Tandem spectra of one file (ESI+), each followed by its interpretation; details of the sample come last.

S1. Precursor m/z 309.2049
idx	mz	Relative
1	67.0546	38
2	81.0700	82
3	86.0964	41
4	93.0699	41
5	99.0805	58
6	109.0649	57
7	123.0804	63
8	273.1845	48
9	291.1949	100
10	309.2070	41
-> Neutral losses: H2O to 291.1949, 2 H2O to 273.1845. By mass alone: 93.0699 C7H9+, 86.0964 C5H12N+, 81.0700 C6H9+, 67.0546 C5H7+. Commonly read as 86.0964 (leucine or isoleucine immonium), though other structures fit. RT 2.5 min.

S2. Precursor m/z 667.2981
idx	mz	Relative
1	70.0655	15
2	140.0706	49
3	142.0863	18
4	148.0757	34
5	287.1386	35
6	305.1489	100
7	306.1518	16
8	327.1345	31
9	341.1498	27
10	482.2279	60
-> C34H43N4O10+; most likely C34H42N4O10 as [M+H]+. No structure assigned. Confidence 0.75. RT 2.6 min.
Possible structures for C34H42N4O10 [M+H]+ (probability): COC(=O)C1C(=O)c2c([nH]c(CC3NC(=O)C(C)=C3CCO)c2C)C1c1[nH]c(CC2NC(=O)C(C(O)CO)=C2C)c(C)c1CCC(=O)O (in silico) (7%); Cc1c(C=O)[nH]c(Cc2[nH]c3c(c2C)C(=O)C(C(=O)O)C3c2[nH]c(CC3NC(=O)C(C(O)CO)C3C)c(C)c2CCC(=O)O)c1CCO (in silico) (3%); something else (90%)
Peak assignments: m/z 70.0655 C4H8N+; m/z 140.0706 C7H10NO2+; m/z 142.0863 C7H12NO2+; m/z 148.0757 C9H10NO+; m/z 287.1386 C16H19N2O3+; m/z 305.1489 C16H21N2O4+; m/z 327.1345 C18H19N2O4+; m/z 341.1498 C19H21N2O4+; m/z 482.2279 C26H32N3O6+ (C8H11NO4 lost)

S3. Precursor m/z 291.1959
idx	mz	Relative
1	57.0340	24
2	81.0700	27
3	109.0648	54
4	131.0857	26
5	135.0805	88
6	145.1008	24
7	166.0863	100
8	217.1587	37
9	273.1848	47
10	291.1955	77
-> Neutral losses: H2O to 273.1848. By mass alone: 145.1008 C11H13+, 131.0857 C10H11+, 81.0700 C6H9+, 57.0340 C3H5O+. RT 2.6 min.

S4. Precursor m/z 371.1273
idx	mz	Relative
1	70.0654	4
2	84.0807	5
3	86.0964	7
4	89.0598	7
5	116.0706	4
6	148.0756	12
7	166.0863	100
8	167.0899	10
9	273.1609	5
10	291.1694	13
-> Neutral losses: SO3 to 291.1694. By mass alone: 89.0598 C4H9O2+, 86.0964 C5H12N+. Formula candidates: C16H23N2O6S+, score 0.42. RT 2.6 min.

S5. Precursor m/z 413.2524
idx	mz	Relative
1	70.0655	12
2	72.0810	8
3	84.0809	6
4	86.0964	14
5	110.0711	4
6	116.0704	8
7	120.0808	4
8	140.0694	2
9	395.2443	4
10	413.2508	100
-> By mass alone: 120.0808 C8H10N+, 116.0704 C5H10NO2+, 110.0711 C5H8N3+, 86.0964 C5H12N+, 84.0809 C5H10N+, 72.0810 C4H10N+, 70.0655 C4H8N+. Commonly read as 120.0808 (phenylalanine immonium), 110.0711 (histidine immonium), 86.0964 (leucine or isoleucine immonium), though other structures fit. Formula candidates: C23H33N4O3+, score 0.13. RT 2.6 min.

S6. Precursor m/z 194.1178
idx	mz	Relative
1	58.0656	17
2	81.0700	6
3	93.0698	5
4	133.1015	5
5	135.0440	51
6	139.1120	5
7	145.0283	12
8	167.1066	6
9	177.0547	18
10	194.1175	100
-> Best ion formula, uncertain: C11H16NO2+. Confidence 0.79. RT 2.6 min.
Possible structures for C11H16NO2 [M]+ (probability): (4-carboxyphenyl)methyl-trimethylazanium, C[N+](C)(C)Cc1ccc(C(=O)O)cc1 (16%); something else (84%)
Peak assignments: m/z 58.0656 C3H8N+ (C8H8O2 lost); m/z 81.0700 C6H9+ (C5H7NO2 lost); m/z 93.0698 C7H9+ (C4H7NO2 lost); m/z 133.1015 C10H13+ (CH3NO2 lost); m/z 135.0440 C8H7O2+ (C3H9N lost); m/z 139.1120 C9H15O+ (C2HNO lost); m/z 167.1066 C10H15O2+ (HCN lost); m/z 194.1175 C11H16NO2+ precursor

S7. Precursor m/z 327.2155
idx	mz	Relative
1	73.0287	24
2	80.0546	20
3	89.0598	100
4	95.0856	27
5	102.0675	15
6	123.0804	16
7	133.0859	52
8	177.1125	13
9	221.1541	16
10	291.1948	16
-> C18H31O5+; most likely C18H30O5 as [M+H]+. No structure assigned. Confidence 0.76. RT 2.6 min.
Peak assignments: m/z 73.0287 C3H5O2+; m/z 95.0856 C7H11+; m/z 123.0804 C8H11O+; m/z 221.1541 C14H21O2+ (C4H10O3 lost); m/z 291.1948 C18H27O3+ (2 H2O lost)

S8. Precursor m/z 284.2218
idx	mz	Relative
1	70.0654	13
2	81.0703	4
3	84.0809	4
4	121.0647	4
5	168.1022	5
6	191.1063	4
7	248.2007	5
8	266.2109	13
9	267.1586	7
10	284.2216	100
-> C16H30NO3+; most likely C16H29NO3 as [M+H]+. No structure assigned. Confidence 0.72. RT 2.6 min.
Peak assignments: m/z 70.0654 C4H8N+; m/z 81.0703 C6H9+; m/z 84.0809 C5H10N+; m/z 121.0647 C8H9O+ (C8H21NO2 lost); m/z 168.1022 C9H14NO2+ (C7H16O lost); m/z 248.2007 C16H26NO+ (2 H2O lost); m/z 266.2109 C16H28NO2+ (H2O lost); m/z 284.2216 C16H30NO3+ precursor

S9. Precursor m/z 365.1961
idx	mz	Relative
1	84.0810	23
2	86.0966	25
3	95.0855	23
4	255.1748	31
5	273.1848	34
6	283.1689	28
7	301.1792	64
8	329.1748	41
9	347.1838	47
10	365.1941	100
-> Neutral losses: 2 H2O to 329.1748, CH2O2 + H2O to 301.1792. By mass alone: 95.0855 C7H11+, 86.0966 C5H12N+, 84.0810 C5H10N+. Commonly read as 86.0966 (leucine or isoleucine immonium), 84.0810 (lysine or pipecolate immonium), though other structures fit. RT 2.6 min.

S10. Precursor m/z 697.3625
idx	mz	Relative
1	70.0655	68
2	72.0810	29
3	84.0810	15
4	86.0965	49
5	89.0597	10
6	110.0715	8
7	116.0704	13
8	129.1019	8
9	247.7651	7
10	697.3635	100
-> By mass alone: 116.0704 C5H10NO2+, 89.0597 C4H9O2+, 86.0965 C5H12N+, 84.0810 C5H10N+, 72.0810 C4H10N+, 70.0655 C4H8N+. Commonly read as 86.0965 (leucine or isoleucine immonium), 84.0810 (lysine or pipecolate immonium), 70.0655 (proline immonium), though other structures fit. RT 2.6 min.

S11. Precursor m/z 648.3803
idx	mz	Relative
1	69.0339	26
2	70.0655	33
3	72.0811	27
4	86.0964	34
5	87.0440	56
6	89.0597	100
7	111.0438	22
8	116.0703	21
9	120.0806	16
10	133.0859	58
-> Best ion formula, uncertain: C28H58NO15+. Confidence 0.88. RT 2.6 min.
Peak assignments: m/z 69.0339 C4H5O+; m/z 87.0440 C4H7O2+; m/z 89.0597 C4H9O2+; m/z 111.0438 C6H7O2+; m/z 133.0859 C6H13O3+

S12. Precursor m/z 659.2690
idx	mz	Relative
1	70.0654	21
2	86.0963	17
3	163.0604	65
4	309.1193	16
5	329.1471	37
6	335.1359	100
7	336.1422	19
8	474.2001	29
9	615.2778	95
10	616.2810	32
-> Best ion formula, uncertain: C33H40N4NaO9+. Class: Tetrapyrroles and derivatives. Confidence 0.74. RT 2.6 min.
Peak assignments: m/z 70.0654 C4H8N+; m/z 86.0963 C5H12N+; m/z 163.0604 C6H11O5+; m/z 615.2778 C32H40N4NaO7+ (CO2 lost)

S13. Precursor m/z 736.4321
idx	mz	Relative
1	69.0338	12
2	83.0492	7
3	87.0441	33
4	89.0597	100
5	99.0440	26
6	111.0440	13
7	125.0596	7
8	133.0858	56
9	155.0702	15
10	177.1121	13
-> C32H66NO17+; most likely C32H62O17 as [M+NH4]+. No structure assigned. Confidence 0.88. RT 2.6 min.
Possible structures for C32H62O17 [M+NH4]+ (probability): OCCOCCOCCOCCOCCOCCOCCOC1COC2C(OCCOCCOCCOCCOCCOCCO)COC12 (in silico) (12%); something else (88%)
Peak assignments: m/z 69.0338 C4H5O+; m/z 83.0492 C5H7O+; m/z 87.0441 C4H7O2+; m/z 89.0597 C4H9O2+; m/z 99.0440 C5H7O2+; m/z 111.0440 C6H7O2+; m/z 125.0596 C7H9O2+; m/z 133.0858 C6H13O3+; m/z 155.0702 C8H11O3+; m/z 177.1121 C8H17O4+

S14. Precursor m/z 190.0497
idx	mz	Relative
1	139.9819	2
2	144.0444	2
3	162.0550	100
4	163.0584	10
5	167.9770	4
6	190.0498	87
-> [M+H]+ of C10H7NO3; probably Kynurenic acid, O=C(O)c1cc(=O)c2ccccc2[nH]1 or a near isomer. Class: Quinolines and derivatives. Confidence 0.76. RT 2.6 min.
Possible structures for C10H7NO3 [M+H]+ (probability): Kynurenic acid, O=C(O)c1cc(=O)c2ccccc2[nH]1 (38%); something else (62%)
Peak assignments: m/z 162.0550 C9H8NO2+ (CO lost); m/z 190.0498 C10H8NO3+ precursor

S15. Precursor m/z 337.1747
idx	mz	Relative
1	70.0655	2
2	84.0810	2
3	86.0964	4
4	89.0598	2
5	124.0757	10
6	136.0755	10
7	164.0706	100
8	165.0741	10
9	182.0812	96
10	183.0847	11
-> C17H25N2O5+; most likely C17H24N2O5 as [M+H]+. No structure assigned. This scan alone may not settle the call. Confidence 0.76. RT 2.7 min.
Peak assignments: m/z 124.0757 C7H10NO+; m/z 136.0755 C8H10NO+; m/z 164.0706 C9H10NO2+ (C8H15NO3 lost); m/z 182.0812 C9H12NO3+ (C8H13NO2 lost)

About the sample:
Organism: Mus musculus
MS platform: Q Exactive
Study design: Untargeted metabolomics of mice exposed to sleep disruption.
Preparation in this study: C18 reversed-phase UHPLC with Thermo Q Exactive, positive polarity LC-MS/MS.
Strain: C57BL/6N
Treatment: sleep disruption (group not specified)
Method: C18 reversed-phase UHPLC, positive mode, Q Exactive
Dataset: ONR MouseStudy
Repository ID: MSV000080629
